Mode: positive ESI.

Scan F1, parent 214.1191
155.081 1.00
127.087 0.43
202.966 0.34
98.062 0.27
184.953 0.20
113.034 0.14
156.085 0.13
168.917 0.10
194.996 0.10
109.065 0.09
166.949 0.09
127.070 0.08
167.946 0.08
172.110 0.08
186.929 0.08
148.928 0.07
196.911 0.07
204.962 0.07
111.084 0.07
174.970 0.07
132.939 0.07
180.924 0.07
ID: Ion formula probably C9H16N3O3+. Estimated probability 0.57. Retention 1.2 min.
Fragment ions: 155.081 = C7H11N2O2+ loss of C2H5NO; 127.087 = C6H11N2O+ loss of C3H5NO2; 113.034 = C4H5N2O2+ loss of C5H11NO; 109.065 = C7H9O+ loss of C2H7N3O2

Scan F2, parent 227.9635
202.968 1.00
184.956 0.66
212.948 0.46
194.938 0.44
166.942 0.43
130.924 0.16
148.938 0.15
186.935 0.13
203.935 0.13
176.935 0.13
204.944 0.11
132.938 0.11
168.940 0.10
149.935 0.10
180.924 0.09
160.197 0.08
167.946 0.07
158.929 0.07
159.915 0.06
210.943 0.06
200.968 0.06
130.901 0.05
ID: Reads as inorganic or metal-containing ion. Estimated probability 0.80. Retention 2.0 min.

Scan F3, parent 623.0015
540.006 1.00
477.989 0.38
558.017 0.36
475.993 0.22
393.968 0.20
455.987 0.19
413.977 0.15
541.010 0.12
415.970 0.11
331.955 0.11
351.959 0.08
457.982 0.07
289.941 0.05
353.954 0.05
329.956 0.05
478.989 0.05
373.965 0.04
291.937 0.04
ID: Candidate ion formulas, none certain: C21H19O18S2+, score 0.08. Retention 2.7 min.

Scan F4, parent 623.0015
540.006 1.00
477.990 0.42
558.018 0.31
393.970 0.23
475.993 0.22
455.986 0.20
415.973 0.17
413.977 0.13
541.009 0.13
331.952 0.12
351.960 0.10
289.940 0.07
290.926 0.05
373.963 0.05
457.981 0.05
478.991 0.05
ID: Candidate ion formulas, none certain: C21H19O18S2+, score 0.09. Retention 4.3 min.

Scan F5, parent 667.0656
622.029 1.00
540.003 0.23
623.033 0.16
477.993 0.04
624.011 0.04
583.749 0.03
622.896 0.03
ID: Candidate ion formulas, none certain: C23H23O23+, score 0.26. Retention 5.8 min.

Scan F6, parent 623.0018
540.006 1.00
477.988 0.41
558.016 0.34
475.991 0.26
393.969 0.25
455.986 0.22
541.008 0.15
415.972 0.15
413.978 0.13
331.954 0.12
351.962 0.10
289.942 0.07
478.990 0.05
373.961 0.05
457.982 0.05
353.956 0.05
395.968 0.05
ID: Candidate ion formulas, none certain: C21H19O18S2+, score 0.09. Retention 7.0 min.

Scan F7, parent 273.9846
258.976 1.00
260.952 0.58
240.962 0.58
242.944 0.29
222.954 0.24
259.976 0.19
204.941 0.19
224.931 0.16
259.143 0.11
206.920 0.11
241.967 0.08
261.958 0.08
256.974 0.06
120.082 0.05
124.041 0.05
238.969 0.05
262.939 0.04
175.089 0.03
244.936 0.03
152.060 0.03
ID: Reads as inorganic or metal-containing ion. Estimated probability 0.80. Retention 7.8 min.

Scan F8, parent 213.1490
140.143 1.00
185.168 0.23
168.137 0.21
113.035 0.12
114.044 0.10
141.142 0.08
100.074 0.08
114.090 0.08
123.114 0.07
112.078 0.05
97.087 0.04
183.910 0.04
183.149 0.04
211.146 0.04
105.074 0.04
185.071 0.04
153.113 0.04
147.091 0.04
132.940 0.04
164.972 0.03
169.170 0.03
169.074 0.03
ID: Fragments with one fitting formula: 140.143 C9H18N+. Retention 9.0 min.

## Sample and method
Organism listed for the study: Colostethus panamansis
Acquired on: maXis
Run details: medium: R2A broth; setting: ventral skin; extract: ethyl acetate
Title: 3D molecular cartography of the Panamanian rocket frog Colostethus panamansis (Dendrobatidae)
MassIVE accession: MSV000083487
